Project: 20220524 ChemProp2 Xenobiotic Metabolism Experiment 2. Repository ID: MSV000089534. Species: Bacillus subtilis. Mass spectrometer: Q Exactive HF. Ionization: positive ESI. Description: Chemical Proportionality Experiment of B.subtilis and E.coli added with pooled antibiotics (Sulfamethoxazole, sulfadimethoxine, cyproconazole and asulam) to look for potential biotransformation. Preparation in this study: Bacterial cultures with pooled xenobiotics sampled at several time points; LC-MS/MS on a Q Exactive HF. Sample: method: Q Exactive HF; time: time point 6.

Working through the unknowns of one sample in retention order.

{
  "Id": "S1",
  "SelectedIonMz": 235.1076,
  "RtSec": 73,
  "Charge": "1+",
  "peakList": [[235.1076,16,"C12H15N2O3+ precursor"],[207.1126,30,"C11H15N2O2+ loss of CO"],[189.1027,4,"C11H13N2O+ loss of CH2O2"],[162.0912,19,"C10H12NO+ loss of C2H3NO2"],[160.0753,3],[144.0808,9,"C10H10N+ loss of C2H5NO3"],[120.0809,100,"C8H10N+ loss of C4H5NO3"],[91.0547,6,"C7H7+ loss of C5H8N2O3"],[87.0557,8,"C3H7N2O+ loss of C9H8O2"],[60.0450,23,"C2H6NO+ loss of C10H9NO2"]]
}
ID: Tentatively CYCLO(-PHE-SER), O=C1NC(Cc2ccccc2)C(=O)NC1CO or a related isomer (C12H14N2O3, [M+H]+).
Possible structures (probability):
CYCLO(-PHE-SER), O=C1NC(Cc2ccccc2)C(=O)NC1CO as [M+H]+ 0.62
Ser-phe, NC(CO)C(=O)NC(Cc1ccccc1)C(=O)O as [M+H-H2O]+ 0.06
other 0.32

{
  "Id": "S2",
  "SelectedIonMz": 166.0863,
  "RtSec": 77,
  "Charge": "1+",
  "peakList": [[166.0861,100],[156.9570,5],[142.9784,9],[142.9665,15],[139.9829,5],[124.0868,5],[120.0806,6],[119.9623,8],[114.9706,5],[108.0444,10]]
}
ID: The ion is C9H12NO2+.

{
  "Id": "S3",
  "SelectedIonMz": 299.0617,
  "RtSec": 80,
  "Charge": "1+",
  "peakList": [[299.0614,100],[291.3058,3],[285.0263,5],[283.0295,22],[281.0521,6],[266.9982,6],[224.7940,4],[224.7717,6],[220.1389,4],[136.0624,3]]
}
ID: Reads as metal adduct ion.

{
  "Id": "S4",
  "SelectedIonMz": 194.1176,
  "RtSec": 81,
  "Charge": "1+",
  "peakList": [[194.1173,100,"C11H16NO2+ precursor"],[170.9728,21],[149.0592,5,"C9H9O2+ loss of C2H7N"],[147.9570,5],[142.9784,7],[141.9708,18],[135.0442,72,"C8H7O2+ loss of C3H9N"],[104.8963,4],[82.9338,10],[58.0658,28,"C3H8N+ loss of C8H8O2"]]
}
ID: C11H16NO2+; most likely C11H15NO2 as [M+H]+. No structure assigned. A better scan would help confirm this.
Possible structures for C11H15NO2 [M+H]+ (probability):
3,4-Methylenedioxy-N-methylamphetamine (MDMA), CNC(C)Cc1ccc2c(c1)OCO2 0.14
other 0.86

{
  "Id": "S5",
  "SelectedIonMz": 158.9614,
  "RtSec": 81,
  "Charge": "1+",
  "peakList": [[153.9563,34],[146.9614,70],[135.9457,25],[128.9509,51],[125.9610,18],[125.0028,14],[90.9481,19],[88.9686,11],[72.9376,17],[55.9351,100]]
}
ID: Reads as inorganic or metal-containing ion.

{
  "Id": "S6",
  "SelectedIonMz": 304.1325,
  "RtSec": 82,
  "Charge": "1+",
  "peakList": [[219.5240,16],[219.4984,9],[112.2533,4],[97.6116,3],[74.5744,3],[74.0970,100,"C4H12N+"],[57.0705,11,"C4H9+"]]
}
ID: C12H22N3O4S+; most likely C12H21N3O4S as [M+H]+. No structure assigned. A better scan would help confirm this.
Possible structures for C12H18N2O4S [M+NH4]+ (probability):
4-Hydroxytolbutamide, CCCCNC(=O)NS(=O)(=O)c1ccc(CO)cc1 0.19
other 0.81

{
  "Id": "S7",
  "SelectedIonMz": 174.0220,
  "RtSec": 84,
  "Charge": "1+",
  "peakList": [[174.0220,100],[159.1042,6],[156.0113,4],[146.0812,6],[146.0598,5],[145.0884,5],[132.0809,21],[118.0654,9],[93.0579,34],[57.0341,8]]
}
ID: Likely Sulfanilic acid, Nc1ccc(S(=O)(=O)O)cc1 (C6H7NO3S, [M+H]+).

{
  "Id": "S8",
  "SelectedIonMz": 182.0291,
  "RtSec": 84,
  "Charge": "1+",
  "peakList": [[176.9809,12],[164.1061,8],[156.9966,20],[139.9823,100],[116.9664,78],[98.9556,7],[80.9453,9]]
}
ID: Reads as inorganic or metal-containing ion.

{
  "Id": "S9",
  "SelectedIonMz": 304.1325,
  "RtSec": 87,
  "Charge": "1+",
  "peakList": [[87.8877,3],[74.0970,100,"C4H12N+"],[57.0706,14,"C4H9+"]]
}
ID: Tentative composition C12H22N3O4S+.
Possible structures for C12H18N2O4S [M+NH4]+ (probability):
4-Hydroxytolbutamide, CCCCNC(=O)NS(=O)(=O)c1ccc(CO)cc1 0.26
other 0.74

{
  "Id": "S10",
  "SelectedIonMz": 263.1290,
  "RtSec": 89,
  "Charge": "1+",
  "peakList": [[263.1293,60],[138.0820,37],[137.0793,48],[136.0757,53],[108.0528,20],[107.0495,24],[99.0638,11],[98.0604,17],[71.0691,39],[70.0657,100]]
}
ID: Small ions: 107.0495 C7H7O+, 98.0604 C5H8NO+.

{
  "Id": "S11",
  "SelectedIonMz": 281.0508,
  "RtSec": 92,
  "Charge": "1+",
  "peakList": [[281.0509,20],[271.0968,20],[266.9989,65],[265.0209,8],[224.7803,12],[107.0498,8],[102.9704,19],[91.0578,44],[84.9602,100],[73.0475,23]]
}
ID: Reads as siloxane background ion.

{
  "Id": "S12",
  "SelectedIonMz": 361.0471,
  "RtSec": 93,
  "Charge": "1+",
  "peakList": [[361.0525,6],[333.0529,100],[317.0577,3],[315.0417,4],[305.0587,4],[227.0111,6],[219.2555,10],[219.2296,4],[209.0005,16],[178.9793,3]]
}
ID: Neutral losses: CO to 333.0529. Ranked ion formulas (unconfirmed): C18H14ClO6+ (59% of fragment height); C19H14KO5+ (59% of fragment height).

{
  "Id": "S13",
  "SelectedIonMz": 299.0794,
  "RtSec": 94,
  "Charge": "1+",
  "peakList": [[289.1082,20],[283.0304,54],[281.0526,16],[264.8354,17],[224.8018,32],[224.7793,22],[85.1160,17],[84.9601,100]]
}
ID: The ion is C14H16KN2O3+. Another ion of the same compound would help confirm this.

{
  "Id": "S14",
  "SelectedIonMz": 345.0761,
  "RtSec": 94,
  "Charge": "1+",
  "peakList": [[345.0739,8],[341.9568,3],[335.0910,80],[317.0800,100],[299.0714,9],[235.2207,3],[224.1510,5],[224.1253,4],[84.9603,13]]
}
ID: Tentative composition C21H13O5+.

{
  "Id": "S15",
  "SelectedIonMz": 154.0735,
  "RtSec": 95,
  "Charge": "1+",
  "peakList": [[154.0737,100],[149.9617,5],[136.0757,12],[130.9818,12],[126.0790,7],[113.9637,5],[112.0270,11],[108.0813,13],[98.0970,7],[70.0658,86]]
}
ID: Neutral losses: C3H6 to 112.0270. Small ions: 108.0813 C7H10N+.

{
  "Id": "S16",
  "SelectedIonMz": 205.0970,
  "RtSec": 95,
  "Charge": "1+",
  "peakList": [[205.0971,15,"C11H13N2O2+ precursor"],[177.1022,13,"C10H13N2O+ loss of CO"],[160.0756,6,"C10H10NO+ loss of CH3NO"],[148.0757,6,"C9H10NO+ loss of C2H3NO"],[132.0808,19,"C9H10N+ loss of C2H3NO2"],[131.0491,11,"C9H7O+ loss of C2H6N2O"],[120.0809,100,"C8H10N+ loss of C3H3NO2"],[114.0426,8],[103.0547,3],[91.0547,8,"C7H7+ loss of C4H6N2O2"]]
}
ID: Tentatively O=C1CNC(=O)C(Cc2ccccc2)N1 or a related isomer (C11H12N2O2, [M+H]+).
Possible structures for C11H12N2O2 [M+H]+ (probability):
O=C1CNC(=O)C(Cc2ccccc2)N1 0.58
other 0.42

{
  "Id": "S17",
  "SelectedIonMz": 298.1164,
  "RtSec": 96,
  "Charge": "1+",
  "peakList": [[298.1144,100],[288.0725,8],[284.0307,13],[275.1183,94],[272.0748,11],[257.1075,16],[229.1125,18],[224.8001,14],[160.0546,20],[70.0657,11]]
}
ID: Small ions: 70.0657 C4H8N+.

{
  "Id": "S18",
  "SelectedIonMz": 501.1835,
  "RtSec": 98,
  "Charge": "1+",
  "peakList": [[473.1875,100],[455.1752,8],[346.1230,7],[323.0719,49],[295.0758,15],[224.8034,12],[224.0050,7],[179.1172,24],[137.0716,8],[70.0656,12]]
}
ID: Small ions: 137.0716 C7H9N2O+, 70.0656 C4H8N+.

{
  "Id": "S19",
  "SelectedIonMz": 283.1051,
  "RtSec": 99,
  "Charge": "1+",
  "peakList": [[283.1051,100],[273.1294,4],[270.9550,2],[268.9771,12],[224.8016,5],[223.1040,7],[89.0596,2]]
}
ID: The ion is C14H16N2NaO3+. Another ion of the same compound would help confirm this.

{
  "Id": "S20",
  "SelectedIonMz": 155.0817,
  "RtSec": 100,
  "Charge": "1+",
  "peakList": [[155.0815,54,"C7H11N2O2+ precursor"],[131.9742,6],[127.1231,4],[127.0867,9,"C6H11N2O+ loss of CO"],[114.0552,29,"C5H8NO2+ loss of C2H3N"],[113.9642,5],[113.0712,100,"C5H9N2O+ loss of C2H2O"],[82.0658,6,"C5H8N+ loss of C2H3NO2"],[72.9378,4],[70.0658,7,"C4H8N+ loss of C3H3NO2"]]
}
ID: C7H11N2O2+; most likely C7H10N2O2 as [M+H]+. No structure assigned.

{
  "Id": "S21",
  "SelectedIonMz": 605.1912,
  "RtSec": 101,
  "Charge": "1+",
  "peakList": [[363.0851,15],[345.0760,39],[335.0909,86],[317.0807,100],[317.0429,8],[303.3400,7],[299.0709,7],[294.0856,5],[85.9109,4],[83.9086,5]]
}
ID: Ranked ion formulas (unconfirmed): C27H33N4O10S+ (84% of fragment height).

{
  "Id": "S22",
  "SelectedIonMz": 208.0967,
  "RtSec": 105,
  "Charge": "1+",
  "peakList": [[208.0966,100,"C11H14NO3+ precursor"],[184.9695,56],[174.9839,24],[164.1980,5],[149.0593,8,"C9H9O2+ loss of C2H5NO"],[138.0913,98,"C8H12NO+ loss of C3H2O2"]]
}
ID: C11H14NO3+; most likely C11H13NO3 as [M+H]+. No structure assigned. A better scan would help confirm this.

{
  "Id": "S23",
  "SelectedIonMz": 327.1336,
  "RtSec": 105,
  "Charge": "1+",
  "peakList": [[299.1424,6],[224.8018,12],[221.0908,9],[180.1818,6],[136.0756,100,"C8H10NO+ loss of C10H9NO3"],[135.8197,6],[107.0495,31,"C7H7O+"],[95.0450,5],[93.9807,5]]
}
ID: Likely O=C1NC(Cc2ccc(O)cc2)C(=O)NC1Cc1ccc(O)cc1 or a close isomer (C18H18N2O4, [M+H]+).
Possible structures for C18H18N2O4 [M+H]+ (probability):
O=C1NC(Cc2ccc(O)cc2)C(=O)NC1Cc1ccc(O)cc1 0.79
other 0.21

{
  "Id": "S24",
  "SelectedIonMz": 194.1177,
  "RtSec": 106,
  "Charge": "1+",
  "peakList": [[194.1173,100,"C11H16NO2+ precursor"],[170.9728,19],[149.0591,5,"C9H9O2+ loss of C2H7N"],[147.9569,5],[142.9787,9],[141.9701,20],[135.0441,87,"C8H7O2+ loss of C3H9N"],[107.0487,6,"C7H7O+ loss of C4H9NO"],[82.9338,10],[58.0657,27,"C3H8N+ loss of C8H8O2"]]
}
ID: The ion is C11H16NO2+. A better scan would help confirm this.

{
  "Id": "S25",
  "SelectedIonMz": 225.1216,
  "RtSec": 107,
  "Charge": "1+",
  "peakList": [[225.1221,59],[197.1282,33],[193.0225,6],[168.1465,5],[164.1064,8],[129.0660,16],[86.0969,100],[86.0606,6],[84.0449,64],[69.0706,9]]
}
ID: Neutral losses: CO to 197.1282. Small ions: 129.0660 C5H9N2O2+, 86.0969 C5H12N+, 86.0606 C4H8NO+, 84.0449 C4H6NO+.

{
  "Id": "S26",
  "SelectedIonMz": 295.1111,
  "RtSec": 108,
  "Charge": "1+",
  "peakList": [[247.1076,100,"C13H15N2O3+ loss of CH4S"],[231.1121,7,"C13H15N2O2+ loss of CH4OS"],[224.7907,6],[219.1121,9,"C12H15N2O2+ loss of C2H4OS"],[202.0859,11,"C12H12NO2+ loss of C2H7NOS"],[146.0595,7,"C9H8NO+ loss of C5H11NO2S"],[141.0656,8,"C6H9N2O2+ loss of C8H10OS"],[136.0758,11,"C8H10NO+ loss of C6H9NO2S"],[107.0495,19,"C7H7O+ loss of C7H12N2O2S"],[85.0401,13,"C3H5N2O+"]]
}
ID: Likely CSCCC1NC(=O)C(Cc2ccc(O)cc2)NC1=O or a close isomer (C14H18N2O3S, [M+H]+).
Possible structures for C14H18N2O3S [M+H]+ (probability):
CSCCC1NC(=O)C(Cc2ccc(O)cc2)NC1=O 0.76
other 0.24

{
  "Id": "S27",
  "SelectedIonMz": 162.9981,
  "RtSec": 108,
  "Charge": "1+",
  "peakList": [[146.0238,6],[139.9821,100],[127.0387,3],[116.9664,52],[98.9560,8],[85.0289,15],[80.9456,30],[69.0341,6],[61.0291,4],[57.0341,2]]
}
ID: Reads as inorganic or metal-containing ion. A better scan would help confirm this.

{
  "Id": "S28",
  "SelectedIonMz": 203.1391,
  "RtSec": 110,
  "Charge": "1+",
  "peakList": [[203.1415,6,"C9H19N2O3+ precursor"],[158.1177,100,"C8H16NO2+ loss of CH3NO"],[155.0821,13,"C7H11N2O2+ loss of C2H8O"],[152.9590,5],[109.0401,9,"C5H5N2O+ loss of C4H14O2"],[86.0970,68,"C5H12N+ loss of C4H7NO3"]]
}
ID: C9H19N2O3+; most likely C9H18N2O3 as [M+H]+. No structure assigned.

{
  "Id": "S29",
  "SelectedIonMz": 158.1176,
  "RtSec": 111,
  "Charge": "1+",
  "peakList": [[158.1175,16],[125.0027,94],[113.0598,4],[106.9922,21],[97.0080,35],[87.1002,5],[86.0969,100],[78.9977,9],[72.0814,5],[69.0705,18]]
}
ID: The ion is C8H16NO2+. A better scan would help confirm this.

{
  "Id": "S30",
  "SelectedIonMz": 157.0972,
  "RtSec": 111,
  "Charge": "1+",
  "peakList": [[157.0971,10,"C7H13N2O2+ precursor"],[129.1023,38,"C6H13N2O+ loss of CO"],[125.0027,12],[112.1123,11],[106.9919,3],[97.0081,3],[86.0969,100,"C5H12N+ loss of C2HNO2"],[73.0403,4],[69.0704,22,"C5H9+ loss of C2H4N2O2"]]
}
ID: C7H13N2O2+; most likely C7H12N2O2 as [M+H]+. No structure assigned.
Possible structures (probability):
5-isobutylhydantoin, CC(C)CC1NC(=O)NC1=O as [M+H]+ 0.14
5-butan-2-ylimidazolidine-2,4-dione, CCC(C)C1NC(=O)NC1=O as [M+H]+ 0.05
CC(C)CC(NC(N)=O)C(=O)O as [M+H-H2O]+ 0.04
other 0.77
